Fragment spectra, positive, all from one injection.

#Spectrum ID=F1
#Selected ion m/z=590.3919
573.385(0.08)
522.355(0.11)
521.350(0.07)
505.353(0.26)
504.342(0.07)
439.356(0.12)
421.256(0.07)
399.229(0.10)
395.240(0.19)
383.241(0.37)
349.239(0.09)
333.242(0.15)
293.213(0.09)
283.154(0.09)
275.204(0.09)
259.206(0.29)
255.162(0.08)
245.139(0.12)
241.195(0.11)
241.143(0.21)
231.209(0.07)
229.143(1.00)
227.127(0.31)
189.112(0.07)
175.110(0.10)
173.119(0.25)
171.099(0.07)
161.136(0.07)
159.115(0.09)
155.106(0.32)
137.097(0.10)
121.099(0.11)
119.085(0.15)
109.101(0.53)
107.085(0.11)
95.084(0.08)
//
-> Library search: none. No confident formula. Low-mass fragments fit 173.119 C9H17O3+, 109.101 C8H13+. RT = 392 s

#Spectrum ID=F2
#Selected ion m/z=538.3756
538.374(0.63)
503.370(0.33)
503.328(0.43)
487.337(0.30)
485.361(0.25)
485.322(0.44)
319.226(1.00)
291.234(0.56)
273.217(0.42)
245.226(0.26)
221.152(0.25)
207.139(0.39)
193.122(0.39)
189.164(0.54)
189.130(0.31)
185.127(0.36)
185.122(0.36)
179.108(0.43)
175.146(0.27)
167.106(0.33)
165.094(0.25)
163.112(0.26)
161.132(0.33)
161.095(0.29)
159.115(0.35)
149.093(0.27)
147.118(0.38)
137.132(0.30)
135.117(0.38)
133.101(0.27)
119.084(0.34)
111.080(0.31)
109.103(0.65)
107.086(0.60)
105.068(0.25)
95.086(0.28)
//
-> Best ion formula, uncertain: C30H52NO7+. A better scan would help confirm this. RT = 393 s

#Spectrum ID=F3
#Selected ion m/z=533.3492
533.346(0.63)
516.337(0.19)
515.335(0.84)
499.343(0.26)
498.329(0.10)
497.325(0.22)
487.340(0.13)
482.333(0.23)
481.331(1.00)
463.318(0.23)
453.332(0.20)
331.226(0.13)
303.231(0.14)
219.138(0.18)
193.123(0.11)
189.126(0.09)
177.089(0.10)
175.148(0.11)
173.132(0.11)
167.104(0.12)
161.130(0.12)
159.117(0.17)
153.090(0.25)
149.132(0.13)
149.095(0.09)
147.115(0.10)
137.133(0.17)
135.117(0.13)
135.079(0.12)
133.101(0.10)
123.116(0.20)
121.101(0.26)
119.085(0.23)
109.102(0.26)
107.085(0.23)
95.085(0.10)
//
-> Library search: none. Formula candidates: C29H50NaO7+ (score 0.23, explains 86%). Low-mass fragments fit 137.133 C10H17+, 109.102 C8H13+. RT = 395 s

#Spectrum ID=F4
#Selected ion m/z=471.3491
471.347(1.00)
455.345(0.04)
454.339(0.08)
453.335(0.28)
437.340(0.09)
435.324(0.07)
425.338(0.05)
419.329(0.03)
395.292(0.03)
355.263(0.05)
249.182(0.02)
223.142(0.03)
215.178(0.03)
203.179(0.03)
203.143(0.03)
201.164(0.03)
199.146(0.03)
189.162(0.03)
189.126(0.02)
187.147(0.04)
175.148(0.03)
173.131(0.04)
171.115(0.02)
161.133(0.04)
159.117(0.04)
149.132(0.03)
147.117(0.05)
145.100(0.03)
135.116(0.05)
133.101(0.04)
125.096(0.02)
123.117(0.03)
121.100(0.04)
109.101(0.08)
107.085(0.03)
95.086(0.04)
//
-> Likely formula C30H46O4 ([M+H]+, ion C30H47O4+). Confidence 0.77. RT = 396 s.
Peak formulas, by exact mass: 471.347 C30H47O4+ precursor; 453.335 C30H45O3+; 355.263 C24H35O2+; 203.143 C14H19O+; 201.164 C15H21+; 125.096 C8H13O+; 109.101 C8H13+; 107.085 C8H11+; 95.086 C7H11+

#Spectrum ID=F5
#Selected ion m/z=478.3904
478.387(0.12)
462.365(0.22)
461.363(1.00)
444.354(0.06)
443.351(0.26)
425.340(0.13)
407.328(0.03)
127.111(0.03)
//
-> Best ion formula, uncertain: C29H52NO4+. A better scan would help confirm this. Confidence 0.80. RT = 397 s.
Peak formulas, by exact mass: 478.387 C29H52NO4+ precursor; 461.363 C29H49O4+; 443.351 C29H47O3+

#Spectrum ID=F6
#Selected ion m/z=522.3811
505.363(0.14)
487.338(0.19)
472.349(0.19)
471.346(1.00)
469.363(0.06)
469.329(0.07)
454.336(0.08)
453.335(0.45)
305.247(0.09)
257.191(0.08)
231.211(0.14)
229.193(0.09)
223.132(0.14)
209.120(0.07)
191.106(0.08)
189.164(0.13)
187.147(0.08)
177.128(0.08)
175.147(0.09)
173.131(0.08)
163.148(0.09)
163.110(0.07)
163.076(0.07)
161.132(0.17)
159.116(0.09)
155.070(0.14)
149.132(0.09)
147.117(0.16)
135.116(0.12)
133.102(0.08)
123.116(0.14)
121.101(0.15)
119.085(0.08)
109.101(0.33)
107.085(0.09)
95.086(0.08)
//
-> Likely formula C30H48O6 ([M+NH4]+, ion C30H52NO6+). RT = 398 s

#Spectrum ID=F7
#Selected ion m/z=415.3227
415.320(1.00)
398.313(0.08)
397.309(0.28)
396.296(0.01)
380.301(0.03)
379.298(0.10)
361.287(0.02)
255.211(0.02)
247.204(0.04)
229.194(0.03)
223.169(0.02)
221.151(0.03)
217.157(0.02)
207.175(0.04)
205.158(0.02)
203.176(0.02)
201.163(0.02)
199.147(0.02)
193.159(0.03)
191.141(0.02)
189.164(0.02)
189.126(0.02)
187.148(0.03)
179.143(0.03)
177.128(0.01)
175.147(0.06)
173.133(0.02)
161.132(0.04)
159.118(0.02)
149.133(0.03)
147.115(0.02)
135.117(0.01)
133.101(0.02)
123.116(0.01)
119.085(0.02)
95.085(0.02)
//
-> Likely formula C27H42O3 ([M+H]+, ion C27H43O3+). Confidence 0.85. RT = 398 s.
Peak formulas, by exact mass: 415.320 C27H43O3+ precursor; 397.309 C27H41O2+; 255.211 C19H27+; 229.194 C17H25+; 223.169 C14H23O2+; 207.175 C14H23O+; 205.158 C14H21O+; 193.159 C13H21O+; 189.164 C14H21+; 187.148 C14H19+; 179.143 C12H19O+; 177.128 C12H17O+; 173.133 C13H17+; 119.085 C9H11+; 95.085 C7H11+

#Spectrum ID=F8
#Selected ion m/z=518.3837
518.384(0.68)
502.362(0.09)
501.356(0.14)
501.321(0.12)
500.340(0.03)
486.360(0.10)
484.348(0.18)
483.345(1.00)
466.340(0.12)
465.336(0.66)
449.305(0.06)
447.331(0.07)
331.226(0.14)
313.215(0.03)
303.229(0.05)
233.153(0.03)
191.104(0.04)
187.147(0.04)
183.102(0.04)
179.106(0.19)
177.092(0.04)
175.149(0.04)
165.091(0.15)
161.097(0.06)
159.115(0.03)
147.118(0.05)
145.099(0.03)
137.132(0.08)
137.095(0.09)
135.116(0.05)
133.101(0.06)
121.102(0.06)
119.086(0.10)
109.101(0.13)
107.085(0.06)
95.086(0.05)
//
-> Likely formula C31H48O5 ([M+NH4]+, ion C31H52NO5+). RT = 399 s

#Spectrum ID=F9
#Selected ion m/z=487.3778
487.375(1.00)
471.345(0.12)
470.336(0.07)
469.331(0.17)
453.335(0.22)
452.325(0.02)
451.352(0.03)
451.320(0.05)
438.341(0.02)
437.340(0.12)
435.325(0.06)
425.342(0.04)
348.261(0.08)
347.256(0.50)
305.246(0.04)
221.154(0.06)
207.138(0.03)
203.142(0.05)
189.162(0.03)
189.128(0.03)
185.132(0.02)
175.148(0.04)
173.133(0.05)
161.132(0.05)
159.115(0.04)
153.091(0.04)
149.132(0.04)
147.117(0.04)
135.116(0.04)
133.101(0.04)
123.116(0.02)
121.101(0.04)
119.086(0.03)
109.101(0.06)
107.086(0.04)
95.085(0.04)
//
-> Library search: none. No confident formula. Low-mass fragments fit 173.133 C13H17+, 119.086 C9H11+, 109.101 C8H13+, 107.086 C8H11+, 95.085 C7H11+. RT = 399 s

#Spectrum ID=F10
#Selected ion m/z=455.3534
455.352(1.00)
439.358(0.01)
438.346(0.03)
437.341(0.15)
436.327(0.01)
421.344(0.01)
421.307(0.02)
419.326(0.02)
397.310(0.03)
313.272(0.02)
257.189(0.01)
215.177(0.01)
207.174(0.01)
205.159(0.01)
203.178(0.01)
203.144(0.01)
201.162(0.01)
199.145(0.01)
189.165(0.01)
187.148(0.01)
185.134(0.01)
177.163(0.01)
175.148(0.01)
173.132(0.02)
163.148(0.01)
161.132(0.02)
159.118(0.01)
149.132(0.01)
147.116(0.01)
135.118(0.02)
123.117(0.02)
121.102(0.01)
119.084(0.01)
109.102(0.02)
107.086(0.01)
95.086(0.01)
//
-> Likely formula C30H46O3 ([M+H]+, ion C30H47O3+). Confidence 0.79. RT = 402 s.
Peak formulas, by exact mass: 455.352 C30H47O3+ precursor; 437.341 C30H45O2+; 397.310 C27H41O2+; 207.174 C14H23O+; 205.159 C14H21O+; 203.144 C14H19O+; 189.165 C14H21+; 187.148 C14H19+; 185.134 C14H17+; 177.163 C13H21+; 109.102 C8H13+; 107.086 C8H11+; 95.086 C7H11+

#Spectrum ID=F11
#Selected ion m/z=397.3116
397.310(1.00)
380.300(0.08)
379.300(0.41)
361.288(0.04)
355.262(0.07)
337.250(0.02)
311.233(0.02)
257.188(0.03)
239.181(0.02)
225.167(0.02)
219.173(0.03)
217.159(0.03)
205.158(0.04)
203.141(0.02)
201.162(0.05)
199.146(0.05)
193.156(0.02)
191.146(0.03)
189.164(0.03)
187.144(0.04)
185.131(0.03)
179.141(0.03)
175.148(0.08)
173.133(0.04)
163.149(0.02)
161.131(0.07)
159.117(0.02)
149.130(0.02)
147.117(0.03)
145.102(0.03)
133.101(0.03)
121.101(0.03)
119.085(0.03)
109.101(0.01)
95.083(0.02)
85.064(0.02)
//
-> Best ion formula, uncertain: C27H41O2+. A better scan would help confirm this. Confidence 0.79. RT = 403 s.
Peak formulas, by exact mass: 397.310 C27H41O2+ precursor; 379.300 C27H39O+; 239.181 C18H23+; 217.159 C15H21O+; 205.158 C14H21O+; 189.164 C14H21+; 173.133 C13H17+; 145.102 C11H13+

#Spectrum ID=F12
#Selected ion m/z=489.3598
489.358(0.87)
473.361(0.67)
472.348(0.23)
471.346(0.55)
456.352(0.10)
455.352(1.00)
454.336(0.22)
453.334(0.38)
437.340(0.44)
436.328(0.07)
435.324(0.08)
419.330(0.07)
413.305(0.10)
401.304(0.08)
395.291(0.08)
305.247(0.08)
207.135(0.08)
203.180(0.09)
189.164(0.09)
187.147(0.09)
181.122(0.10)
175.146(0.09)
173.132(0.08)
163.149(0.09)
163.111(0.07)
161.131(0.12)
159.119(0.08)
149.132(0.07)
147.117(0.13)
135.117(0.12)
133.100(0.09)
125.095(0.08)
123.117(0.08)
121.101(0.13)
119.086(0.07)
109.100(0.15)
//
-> Ion formula C30H49O5+; adduct and structure open. RT = 403 s

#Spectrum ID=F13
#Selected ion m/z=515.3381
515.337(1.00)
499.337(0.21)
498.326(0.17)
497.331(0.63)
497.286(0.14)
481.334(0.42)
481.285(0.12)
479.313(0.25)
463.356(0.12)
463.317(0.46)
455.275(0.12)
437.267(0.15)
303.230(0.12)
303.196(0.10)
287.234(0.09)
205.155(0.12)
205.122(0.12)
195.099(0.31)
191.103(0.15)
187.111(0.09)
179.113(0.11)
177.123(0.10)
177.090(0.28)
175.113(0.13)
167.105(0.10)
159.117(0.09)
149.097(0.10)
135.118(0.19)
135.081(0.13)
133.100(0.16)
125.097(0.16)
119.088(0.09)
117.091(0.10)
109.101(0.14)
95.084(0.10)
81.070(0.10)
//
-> Best ion formula, uncertain: C31H47O6+. RT = 404 s

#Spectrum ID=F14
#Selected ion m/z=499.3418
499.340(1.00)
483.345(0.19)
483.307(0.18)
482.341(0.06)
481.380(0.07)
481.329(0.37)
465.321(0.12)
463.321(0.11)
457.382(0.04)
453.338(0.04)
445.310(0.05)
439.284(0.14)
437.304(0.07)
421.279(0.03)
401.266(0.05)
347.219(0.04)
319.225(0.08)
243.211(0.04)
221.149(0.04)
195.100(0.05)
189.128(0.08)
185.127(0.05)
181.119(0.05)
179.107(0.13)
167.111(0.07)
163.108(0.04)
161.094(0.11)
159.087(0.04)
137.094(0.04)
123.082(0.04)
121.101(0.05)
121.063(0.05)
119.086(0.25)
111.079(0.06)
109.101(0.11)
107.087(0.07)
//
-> Best ion formula, uncertain: C31H47O5+. Possibly formed in the source. RT = 405 s

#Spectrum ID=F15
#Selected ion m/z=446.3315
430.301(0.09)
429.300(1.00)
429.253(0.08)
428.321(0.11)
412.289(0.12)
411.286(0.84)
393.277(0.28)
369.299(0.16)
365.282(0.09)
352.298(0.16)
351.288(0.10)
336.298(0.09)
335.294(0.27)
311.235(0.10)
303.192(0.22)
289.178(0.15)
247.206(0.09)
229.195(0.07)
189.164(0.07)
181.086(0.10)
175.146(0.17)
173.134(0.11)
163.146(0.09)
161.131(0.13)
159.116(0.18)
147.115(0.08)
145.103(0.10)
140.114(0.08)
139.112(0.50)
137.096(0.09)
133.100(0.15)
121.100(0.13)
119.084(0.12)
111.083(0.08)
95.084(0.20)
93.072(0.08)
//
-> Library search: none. No confident formula. Mass differences fit H2O to 428.321. Low-mass fragments fit 173.134 C13H17+. RT = 406 s

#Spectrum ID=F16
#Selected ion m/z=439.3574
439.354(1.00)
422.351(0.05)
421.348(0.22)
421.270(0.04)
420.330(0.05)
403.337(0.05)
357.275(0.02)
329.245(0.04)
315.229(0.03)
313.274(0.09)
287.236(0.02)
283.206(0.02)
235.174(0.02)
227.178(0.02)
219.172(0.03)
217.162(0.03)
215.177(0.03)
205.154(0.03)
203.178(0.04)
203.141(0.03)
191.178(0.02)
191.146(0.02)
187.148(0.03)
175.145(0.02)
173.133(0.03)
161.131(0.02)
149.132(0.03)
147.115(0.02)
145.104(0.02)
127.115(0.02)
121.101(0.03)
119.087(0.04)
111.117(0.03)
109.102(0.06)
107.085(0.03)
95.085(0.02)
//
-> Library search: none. No confident formula. Mass differences fit H2O to 421.348, 2 H2O to 403.337. Low-mass fragments fit 173.133 C13H17+, 119.087 C9H11+, 111.117 C8H15+, 109.102 C8H13+, 95.085 C7H11+. RT = 406 s

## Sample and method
Source given for the study: eudicotyledons
Instrument: Maxis II q-TOF
Preparation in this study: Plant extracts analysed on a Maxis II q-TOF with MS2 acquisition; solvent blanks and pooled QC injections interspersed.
Project: Various plant parts
